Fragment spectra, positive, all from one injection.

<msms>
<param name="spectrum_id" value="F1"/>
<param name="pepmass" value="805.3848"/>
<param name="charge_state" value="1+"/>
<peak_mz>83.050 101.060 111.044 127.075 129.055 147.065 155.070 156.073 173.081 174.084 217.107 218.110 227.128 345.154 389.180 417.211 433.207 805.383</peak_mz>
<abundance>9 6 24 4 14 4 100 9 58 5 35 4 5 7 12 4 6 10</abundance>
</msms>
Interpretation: Ion C38H61O18+, likely [M+H]+ of C38H60O18; structure open. (p = 0.71). tR 5.9 min.
Assigned peaks: 83.050 C5H7O+ | 101.060 C5H9O2+ | 111.044 C6H7O2+ | 129.055 C6H9O3+ | 173.081 C8H13O4+ | 217.107 C10H17O5+ | 227.128 C12H19O4+ | 345.154 C16H25O8+ | 389.180 C18H29O9+ | 433.207 C20H33O10+ | 805.383 precursor

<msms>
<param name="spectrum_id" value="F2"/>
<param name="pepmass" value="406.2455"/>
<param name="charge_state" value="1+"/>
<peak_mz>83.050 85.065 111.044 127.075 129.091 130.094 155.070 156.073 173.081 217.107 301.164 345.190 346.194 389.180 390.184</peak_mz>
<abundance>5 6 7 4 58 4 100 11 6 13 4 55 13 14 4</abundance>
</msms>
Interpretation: Formula candidates: C19H36NO8+ (score 0.17, explains 77%). tR 5.7 min.

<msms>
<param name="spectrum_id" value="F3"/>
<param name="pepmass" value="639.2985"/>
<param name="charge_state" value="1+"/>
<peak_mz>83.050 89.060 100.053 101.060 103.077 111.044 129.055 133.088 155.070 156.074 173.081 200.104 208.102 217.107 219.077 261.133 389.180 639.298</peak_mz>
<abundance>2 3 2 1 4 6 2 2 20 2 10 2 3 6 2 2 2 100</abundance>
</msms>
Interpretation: By mass alone: 103.077 C5H11O2+, 89.060 C4H9O2+. Possible markers: 89.060 (polyethylene glycol unit). tR 5.8 min.

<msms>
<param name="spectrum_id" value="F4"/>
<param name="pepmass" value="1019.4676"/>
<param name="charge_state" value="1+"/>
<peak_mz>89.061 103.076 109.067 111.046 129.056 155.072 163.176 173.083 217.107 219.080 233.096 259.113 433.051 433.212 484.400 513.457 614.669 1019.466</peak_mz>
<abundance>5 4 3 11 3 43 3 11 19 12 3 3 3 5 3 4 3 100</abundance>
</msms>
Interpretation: By mass alone: 111.046 C6H7O2+, 103.076 C5H11O2+, 89.061 C4H9O2+. tR 5.7 min.

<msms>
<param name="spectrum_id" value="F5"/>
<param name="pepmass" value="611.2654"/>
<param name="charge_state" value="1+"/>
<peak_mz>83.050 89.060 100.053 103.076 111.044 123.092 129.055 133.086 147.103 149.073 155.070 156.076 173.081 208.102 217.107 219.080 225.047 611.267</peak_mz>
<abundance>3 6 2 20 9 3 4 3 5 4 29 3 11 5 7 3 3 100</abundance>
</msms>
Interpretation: By mass alone: 123.092 C7H11N2+, 89.060 C4H9O2+. Possible markers: 89.060 (polyethylene glycol unit). tR 5.8 min.

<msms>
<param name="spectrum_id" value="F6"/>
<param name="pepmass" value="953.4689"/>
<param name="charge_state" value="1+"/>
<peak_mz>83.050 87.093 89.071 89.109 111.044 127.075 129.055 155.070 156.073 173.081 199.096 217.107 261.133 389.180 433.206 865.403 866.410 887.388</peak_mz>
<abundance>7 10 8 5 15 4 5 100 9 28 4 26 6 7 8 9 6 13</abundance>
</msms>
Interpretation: By mass alone: 89.109 C4H13N2+, 89.071 C3H9N2O+, 87.093 C4H11N2+. tR 5.5 min.

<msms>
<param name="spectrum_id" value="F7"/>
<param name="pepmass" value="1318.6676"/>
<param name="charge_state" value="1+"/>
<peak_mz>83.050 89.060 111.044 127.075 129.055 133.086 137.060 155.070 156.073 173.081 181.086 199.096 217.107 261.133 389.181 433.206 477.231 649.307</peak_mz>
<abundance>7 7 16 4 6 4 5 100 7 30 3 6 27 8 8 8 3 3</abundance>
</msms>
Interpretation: Tentative composition C60H104NO30+. Another ion of the same compound would help confirm this. (p = 0.70). tR 5.9 min.
Assigned peaks: 83.050 C5H7O+ | 89.060 C4H9O2+ | 111.044 C6H7O2+ | 129.055 C6H9O3+ | 137.060 C8H9O2+ | 173.081 C8H13O4+ | 199.096 C10H15O4+ | 217.107 C10H17O5+ | 261.133 C12H21O6+ | 389.181 C18H29O9+ | 433.206 C20H33O10+

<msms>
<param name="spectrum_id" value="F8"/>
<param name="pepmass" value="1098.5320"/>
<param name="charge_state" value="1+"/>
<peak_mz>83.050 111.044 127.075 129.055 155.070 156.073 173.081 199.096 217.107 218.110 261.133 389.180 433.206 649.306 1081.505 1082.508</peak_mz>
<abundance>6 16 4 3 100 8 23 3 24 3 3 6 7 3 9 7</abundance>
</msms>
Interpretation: Ion C50H84NO25+, likely [M+NH4]+ of C50H80O25; structure open. (p = 0.75). tR 5.9 min.
Assigned peaks: 83.050 C5H7O+ | 111.044 C6H7O2+ | 127.075 C7H11O2+ | 173.081 C8H13O4+ | 217.107 C10H17O5+ | 389.180 C18H29O9+ | 433.206 C20H33O10+ | 1081.505 C50H81O25+ loss of NH3 | 1082.508 C49H80NO25+ loss of CH4

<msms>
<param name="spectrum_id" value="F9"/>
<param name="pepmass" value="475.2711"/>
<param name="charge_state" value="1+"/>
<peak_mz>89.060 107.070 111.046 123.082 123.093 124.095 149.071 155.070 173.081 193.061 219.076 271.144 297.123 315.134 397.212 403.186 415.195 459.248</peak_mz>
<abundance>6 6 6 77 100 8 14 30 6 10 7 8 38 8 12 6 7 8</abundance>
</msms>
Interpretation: By mass alone: 123.093 C7H11N2+, 111.046 C6H7O2+, 107.070 C4H11O3+, 89.060 C4H9O2+. tR 5.7 min.

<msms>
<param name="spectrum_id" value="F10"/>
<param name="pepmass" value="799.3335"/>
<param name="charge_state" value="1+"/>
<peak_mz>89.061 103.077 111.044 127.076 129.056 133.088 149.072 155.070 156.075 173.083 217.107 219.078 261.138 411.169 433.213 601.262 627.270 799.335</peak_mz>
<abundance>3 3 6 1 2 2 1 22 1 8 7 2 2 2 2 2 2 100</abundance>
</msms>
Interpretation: By mass alone: 103.077 C5H11O2+, 89.061 C4H9O2+. tR 5.6 min.

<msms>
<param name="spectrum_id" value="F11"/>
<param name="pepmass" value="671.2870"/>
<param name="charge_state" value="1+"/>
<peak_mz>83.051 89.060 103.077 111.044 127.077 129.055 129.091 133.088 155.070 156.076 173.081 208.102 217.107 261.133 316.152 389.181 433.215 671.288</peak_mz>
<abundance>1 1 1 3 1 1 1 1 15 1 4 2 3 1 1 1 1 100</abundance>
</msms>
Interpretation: Ion C30H48NaO15+, likely [M+Na]+ of C30H48O15; structure open. Likely class: Carboxylic acids and derivatives. Another ion of the same compound would help confirm this. (p = 0.89). tR 5.5 min.
Assigned peaks: 83.051 C5H7O+ | 89.060 C4H9O2+ | 103.077 C5H11O2+ | 111.044 C6H7O2+ | 127.077 C7H11O2+ | 129.055 C6H9O3+ | 129.091 C7H13O2+ | 173.081 C8H13O4+ | 671.288 precursor

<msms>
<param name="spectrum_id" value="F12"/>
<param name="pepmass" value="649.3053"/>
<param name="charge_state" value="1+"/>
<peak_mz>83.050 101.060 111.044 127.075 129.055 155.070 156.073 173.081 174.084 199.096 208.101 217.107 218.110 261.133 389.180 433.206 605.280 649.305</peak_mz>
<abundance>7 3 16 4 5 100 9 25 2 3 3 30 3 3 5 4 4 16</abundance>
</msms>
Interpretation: Tentative composition C30H49O15+. (p = 0.66). tR 5.5 min.
Chance of each structure for C30H48O15 [M+H]+: 0.22 O=C1CCCCC(=O)OCCOCCOC(=O)CCCCC(=O)OCCOCCOC(=O)CCCCC(=O)OCCOCCO1 (in silico) | 0.78 none of these
Assigned peaks: 83.050 C5H7O+ | 111.044 C6H7O2+ | 127.075 C7H11O2+ | 129.055 C6H9O3+ | 173.081 C8H13O4+ | 217.107 C10H17O5+ | 389.180 C18H29O9+ | 649.305 precursor

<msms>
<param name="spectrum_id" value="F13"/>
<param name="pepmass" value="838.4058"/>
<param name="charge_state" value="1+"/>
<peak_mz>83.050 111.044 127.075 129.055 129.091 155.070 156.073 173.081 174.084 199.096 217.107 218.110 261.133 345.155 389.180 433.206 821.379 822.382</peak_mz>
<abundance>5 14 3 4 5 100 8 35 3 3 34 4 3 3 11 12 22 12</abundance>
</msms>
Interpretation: Ion C38H64NO19+, likely [M+NH4]+ of C38H60O19; structure open. (p = 0.89). tR 5.6 min.
Assigned peaks: 83.050 C5H7O+ | 111.044 C6H7O2+ | 129.091 C7H13O2+ | 173.081 C8H13O4+ | 217.107 C10H17O5+ | 389.180 C18H29O9+ | 433.206 C20H33O10+ | 821.379 C38H61O19+ loss of NH3 | 822.382 C37H60NO19+ loss of CH4

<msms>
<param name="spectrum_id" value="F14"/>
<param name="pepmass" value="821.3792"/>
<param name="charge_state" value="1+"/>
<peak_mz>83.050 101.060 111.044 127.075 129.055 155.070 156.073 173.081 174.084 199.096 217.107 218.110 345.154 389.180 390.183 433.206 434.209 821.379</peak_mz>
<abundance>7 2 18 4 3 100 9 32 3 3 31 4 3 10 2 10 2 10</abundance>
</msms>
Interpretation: Tentative composition C38H61O19+. (p = 0.58). tR 5.5 min.
Chance of each structure for C38H60O19 [M+H]+: 0.18 O=C1CCCCC(=O)OCCOCCOC(=O)CCCCC(=O)OCCOC(=O)CCCCC(=O)OCCOCCOC(=O)CCCCC(=O)OCCOCCO1 (in silico) | 0.82 none of these
Assigned peaks: 83.050 C5H7O+ | 111.044 C6H7O2+ | 127.075 C7H11O2+ | 173.081 C8H13O4+ | 217.107 C10H17O5+ | 389.180 C18H29O9+ | 433.206 C20H33O10+ | 821.379 precursor

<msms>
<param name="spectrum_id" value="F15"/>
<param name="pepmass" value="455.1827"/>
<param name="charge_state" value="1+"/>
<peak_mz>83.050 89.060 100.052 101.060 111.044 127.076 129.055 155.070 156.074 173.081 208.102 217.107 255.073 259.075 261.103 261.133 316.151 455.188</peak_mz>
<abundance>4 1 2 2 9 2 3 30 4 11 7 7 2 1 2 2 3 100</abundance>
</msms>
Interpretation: Formula candidates: C24H27N2O7+ (score 0.14, explains 92%). tR 5.5 min.

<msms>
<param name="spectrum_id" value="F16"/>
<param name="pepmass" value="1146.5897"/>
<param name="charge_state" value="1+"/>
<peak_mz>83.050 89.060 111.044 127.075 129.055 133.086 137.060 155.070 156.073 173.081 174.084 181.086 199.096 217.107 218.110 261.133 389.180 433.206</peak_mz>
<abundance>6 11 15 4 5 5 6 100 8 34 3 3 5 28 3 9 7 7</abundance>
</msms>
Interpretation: Ion C52H92NO26+, likely [2M+NH4]+ of C26H44O13; structure open. Likely class: Carboxylic acids and derivatives. Another ion of the same compound would help confirm this. (p = 0.81). tR 5.5 min.
Assigned peaks: 83.050 C5H7O+ | 89.060 C4H9O2+ | 111.044 C6H7O2+ | 127.075 C7H11O2+ | 129.055 C6H9O3+ | 137.060 C8H9O2+ | 173.081 C8H13O4+ | 199.096 C10H15O4+ | 217.107 C10H17O5+ | 261.133 C12H21O6+ | 389.180 C18H29O9+ | 433.206 C20H33O10+

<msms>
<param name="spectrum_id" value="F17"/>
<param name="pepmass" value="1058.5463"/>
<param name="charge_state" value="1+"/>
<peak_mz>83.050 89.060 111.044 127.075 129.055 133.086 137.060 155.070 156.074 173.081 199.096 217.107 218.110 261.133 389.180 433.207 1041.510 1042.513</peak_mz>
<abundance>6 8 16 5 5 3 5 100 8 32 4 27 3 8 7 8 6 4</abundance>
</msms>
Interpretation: Tentative composition C48H84NO24+. (p = 0.53). tR 5.5 min.
Assigned peaks: 83.050 C5H7O+ | 89.060 C4H9O2+ | 111.044 C6H7O2+ | 127.075 C7H11O2+ | 129.055 C6H9O3+ | 137.060 C8H9O2+ | 173.081 C8H13O4+ | 199.096 C10H15O4+ | 217.107 C10H17O5+ | 261.133 C12H21O6+ | 389.180 C18H29O9+ | 433.207 C20H33O10+ | 1041.510 C48H81O24+ loss of NH3

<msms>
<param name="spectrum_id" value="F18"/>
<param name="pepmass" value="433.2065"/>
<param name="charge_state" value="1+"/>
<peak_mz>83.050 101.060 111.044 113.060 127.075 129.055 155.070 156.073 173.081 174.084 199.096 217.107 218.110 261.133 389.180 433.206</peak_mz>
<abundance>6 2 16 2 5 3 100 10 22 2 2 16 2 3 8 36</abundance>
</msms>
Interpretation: [M+H]+ of C20H32O10; best candidate, uncertain: 1,4,7,14,17,20-hexaoxacyclohexacosane-8,13,21,26-tetrone, O=C1CCCCC(=O)OCCOCCOC(=O)CCCCC(=O)OCCOCCO1. Likely class: Carboxylic acids and derivatives. (p = 0.67). tR 5.9 min.
Chance of each structure for C20H32O10 [M+H]+: 0.67 1,4,7,14,17,20-hexaoxacyclohexacosane-8,13,21,26-tetrone, O=C1CCCCC(=O)OCCOCCOC(=O)CCCCC(=O)OCCOCCO1 | 0.33 none of these
Assigned peaks: 83.050 C5H7O+ | 111.044 C6H7O2+ | 127.075 C7H11O2+ | 173.081 C8H13O4+ | 217.107 C10H17O5+ | 389.180 C18H29O9+ loss of C2H4O | 433.206 precursor

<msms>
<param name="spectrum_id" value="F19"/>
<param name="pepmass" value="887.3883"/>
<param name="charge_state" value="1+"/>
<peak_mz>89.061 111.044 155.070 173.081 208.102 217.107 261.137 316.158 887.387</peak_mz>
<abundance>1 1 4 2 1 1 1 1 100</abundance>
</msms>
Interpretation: Ion C40H64NaO20+, likely [M+Na]+ of C40H64O20; structure open. Another ion of the same compound would help confirm this. (p = 0.84). tR 5.8 min.
Assigned peaks: 89.061 C4H9O2+ | 111.044 C6H7O2+ | 173.081 C8H13O4+ | 217.107 C10H17O5+ | 887.387 precursor

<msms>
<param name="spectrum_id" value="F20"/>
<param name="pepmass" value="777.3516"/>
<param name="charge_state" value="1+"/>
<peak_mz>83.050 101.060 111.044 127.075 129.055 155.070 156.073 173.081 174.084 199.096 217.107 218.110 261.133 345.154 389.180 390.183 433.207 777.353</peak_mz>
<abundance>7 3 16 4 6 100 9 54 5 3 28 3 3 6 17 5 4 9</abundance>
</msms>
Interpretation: Tentative composition C36H57O18+. Another ion of the same compound would help confirm this. (p = 0.76). tR 5.5 min.
Assigned peaks: 83.050 C5H7O+ | 111.044 C6H7O2+ | 127.075 C7H11O2+ | 129.055 C6H9O3+ | 173.081 C8H13O4+ | 217.107 C10H17O5+ | 345.154 C16H25O8+ | 389.180 C18H29O9+ | 777.353 precursor

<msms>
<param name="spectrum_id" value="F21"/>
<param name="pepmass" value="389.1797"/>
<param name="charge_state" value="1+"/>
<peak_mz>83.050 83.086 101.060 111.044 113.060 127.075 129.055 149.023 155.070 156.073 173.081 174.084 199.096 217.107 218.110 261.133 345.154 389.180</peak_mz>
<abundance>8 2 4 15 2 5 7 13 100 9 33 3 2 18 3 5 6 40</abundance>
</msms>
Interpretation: [M+H]+ of C18H28O9; best candidate, uncertain: 1,4,7,14,17-pentaoxacyclotricosane-8,13,18,23-tetrone, O=C1CCCCC(=O)OCCOC(=O)CCCCC(=O)OCCOCCO1. (p = 0.65). tR 5.9 min.
Chance of each structure for C18H28O9 [M+H]+: 0.65 1,4,7,14,17-pentaoxacyclotricosane-8,13,18,23-tetrone, O=C1CCCCC(=O)OCCOC(=O)CCCCC(=O)OCCOCCO1 | 0.35 none of these
Assigned peaks: 83.050 C5H7O+ | 111.044 C6H7O2+ | 127.075 C7H11O2+ | 129.055 C6H9O3+ | 149.023 C8H5O3+ | 173.081 C8H13O4+ | 217.107 C10H17O5+ | 261.133 C12H21O6+ | 345.154 C16H25O8+ loss of C2H4O | 389.180 precursor

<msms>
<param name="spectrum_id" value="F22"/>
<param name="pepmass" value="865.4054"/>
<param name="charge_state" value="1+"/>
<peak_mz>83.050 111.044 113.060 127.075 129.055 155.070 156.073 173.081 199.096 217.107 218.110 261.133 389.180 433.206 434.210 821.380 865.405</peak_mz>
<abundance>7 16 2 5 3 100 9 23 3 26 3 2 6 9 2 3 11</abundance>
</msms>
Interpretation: Tentative composition C40H65O20+. (p = 0.81). tR 5.5 min.
Assigned peaks: 83.050 C5H7O+ | 111.044 C6H7O2+ | 127.075 C7H11O2+ | 173.081 C8H13O4+ | 217.107 C10H17O5+ | 389.180 C18H29O9+ | 433.206 C20H33O10+ | 865.405 precursor

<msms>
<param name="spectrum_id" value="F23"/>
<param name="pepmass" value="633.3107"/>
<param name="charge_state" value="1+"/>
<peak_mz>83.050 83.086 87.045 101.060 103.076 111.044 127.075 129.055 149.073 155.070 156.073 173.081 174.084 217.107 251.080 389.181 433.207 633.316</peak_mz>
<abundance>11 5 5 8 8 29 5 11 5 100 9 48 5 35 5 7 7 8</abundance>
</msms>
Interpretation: Tentative composition C30H49O14+. (p = 0.69). tR 5.6 min.
Assigned peaks: 83.050 C5H7O+ | 83.086 C6H11+ | 87.045 C4H7O2+ | 101.060 C5H9O2+ | 103.076 C5H11O2+ | 111.044 C6H7O2+ | 127.075 C7H11O2+ | 129.055 C6H9O3+ | 173.081 C8H13O4+ | 217.107 C10H17O5+ | 389.181 C18H29O9+ | 433.207 C20H33O10+ | 633.316 precursor

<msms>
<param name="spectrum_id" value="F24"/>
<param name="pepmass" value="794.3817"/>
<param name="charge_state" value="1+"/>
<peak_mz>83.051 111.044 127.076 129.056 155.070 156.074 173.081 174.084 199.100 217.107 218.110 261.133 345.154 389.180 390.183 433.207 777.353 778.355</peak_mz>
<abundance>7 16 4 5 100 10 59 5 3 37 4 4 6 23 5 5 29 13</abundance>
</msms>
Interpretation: Tentative composition C36H60NO18+. (p = 0.56). tR 5.5 min.
Assigned peaks: 83.051 C5H7O+ | 111.044 C6H7O2+ | 173.081 C8H13O4+ | 217.107 C10H17O5+ | 345.154 C16H25O8+ | 389.180 C18H29O9+ | 433.207 C20H33O10+ | 777.353 C36H57O18+ loss of NH3

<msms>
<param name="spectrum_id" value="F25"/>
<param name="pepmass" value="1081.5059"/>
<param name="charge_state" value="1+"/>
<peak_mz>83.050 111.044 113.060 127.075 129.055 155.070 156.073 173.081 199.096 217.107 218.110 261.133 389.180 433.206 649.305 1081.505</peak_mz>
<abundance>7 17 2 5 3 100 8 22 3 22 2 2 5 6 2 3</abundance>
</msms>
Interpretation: Tentative composition C50H81O25+. (p = 0.56). tR 5.9 min.
Assigned peaks: 83.050 C5H7O+ | 111.044 C6H7O2+ | 127.075 C7H11O2+ | 173.081 C8H13O4+ | 217.107 C10H17O5+ | 389.180 C18H29O9+ | 433.206 C20H33O10+ | 1081.505 precursor

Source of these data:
Species: Homo sapiens
Acquired on: Q Exactive
Preparation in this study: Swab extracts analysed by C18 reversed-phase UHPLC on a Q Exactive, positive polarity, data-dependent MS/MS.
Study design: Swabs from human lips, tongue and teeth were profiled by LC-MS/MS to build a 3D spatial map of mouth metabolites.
Material: mouth swab
Method: C18 RP-UHPLC, Q Exactive, positive mode
Project: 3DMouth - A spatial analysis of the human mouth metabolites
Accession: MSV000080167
